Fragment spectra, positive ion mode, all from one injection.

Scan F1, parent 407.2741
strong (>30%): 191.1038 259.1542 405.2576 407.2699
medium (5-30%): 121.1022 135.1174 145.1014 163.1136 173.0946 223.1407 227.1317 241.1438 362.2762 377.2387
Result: Small ions: 145.1014 C11H13+. Retention time: 6.0 min.

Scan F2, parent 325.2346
strong (>30%): 95.0837 [C7H11+] 107.0854 [C8H11+] 109.0995 [C8H13+] 119.0834 [C9H11+] 121.0957 133.0996 [C10H13+ (C9H20O4 lost)] 149.0963 [C10H13O+ (C9H20O3 lost)] 151.1086 152.0597 275.2005 [C18H27O2+ (CH6O2 lost)] 277.2141 [C18H29O2+ (CH4O2 lost)] 293.2077 [C18H29O3+ (CH4O lost)]
medium (5-30%): 139.1058 163.1079
Result: Ion formula probably C19H33O4+. Retention time: 5.3 min.

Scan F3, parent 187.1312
strong (>30%): 109.0994 [C8H13+ (C2H6O3 lost)]
medium (5-30%): 95.0834 105.0675 107.0702 [C4H11O3+ (C6H8 lost)] 110.1085 111.0816 117.0648 119.0841 [C9H11+ (CH8O3 lost)]
weak (<5%): 109.0463 109.0611 142.1604 172.0878
Result: Ion formula probably C10H19O3+. Retention time: 5.6 min.

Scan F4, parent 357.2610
strong (>30%): 125.0950 [C8H13O+] 293.2097 [C18H29O3+ (C2H8O2 lost)]
medium (5-30%): 97.0972 107.0839 [C8H11+] 121.0997 [C9H13+] 135.0793 [C9H11O+] 145.1011 [C11H13+] 151.1136 157.1167 159.1160 [C12H15+ (C8H22O5 lost)] 193.1211 [C12H17O2+ (C8H20O3 lost)] 275.1958 294.2105 307.2210
Result: Ion formula probably C20H37O5+. Retention time: 5.5 min.

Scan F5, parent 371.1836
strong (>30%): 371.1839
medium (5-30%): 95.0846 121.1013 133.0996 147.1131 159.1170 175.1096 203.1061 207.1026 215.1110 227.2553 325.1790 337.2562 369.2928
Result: Ion formula C22H27O5+; adduct and structure open. Retention time: 5.7 min.

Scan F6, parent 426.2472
strong (>30%): 151.1094 [C10H15O+] 163.1122 177.1266 [C12H17O+] 275.1989 [C18H27O2+ (C4H9NO5 lost)] 293.2079 [C18H29O3+ (C4H7NO4 lost)] 307.2261 [C19H31O3+ (C3H5NO4 lost)]
medium (5-30%): 95.0476 [C6H7O+] 145.0990 [C11H13+] 149.0966 165.1258 [C11H17O+] 193.1176 205.1219 [C13H17O2+] 276.1984 294.2110
Result: Ion formula probably C22H36NO7+. Retention time: 5.4 min.

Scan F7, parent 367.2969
strong (>30%): 105.0695 [C8H9+] 119.0846 [C9H11+] 145.0980 147.1160 [C11H15+] 157.1002 [C12H13+] 159.1156 [C12H15+] 171.1158 [C13H15+ (C13H24O lost)] 213.1634 [C16H21+ (C10H18O lost)] 239.1752 365.2288
medium (5-30%): 107.0835 [C8H11+] 183.1144 [C14H15+ (C12H24O lost)] 187.1461 [C14H19+ (C12H20O lost)] 199.1488
Result: Ion formula probably C26H39O+. Retention time: 5.8 min.

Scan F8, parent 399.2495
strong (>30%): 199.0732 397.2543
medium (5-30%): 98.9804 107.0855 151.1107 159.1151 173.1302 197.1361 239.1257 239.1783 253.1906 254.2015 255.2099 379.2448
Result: Ion formula C18H40O7P+; adduct and structure open. This scan alone may not settle the call. Retention time: 5.4 min.

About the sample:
Source given for the study: animalia
Mass spectrometer: maXis
Preparation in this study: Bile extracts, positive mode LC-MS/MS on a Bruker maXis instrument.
Method: positive mode LC-MS/MS, maXis
Material: bile
Title: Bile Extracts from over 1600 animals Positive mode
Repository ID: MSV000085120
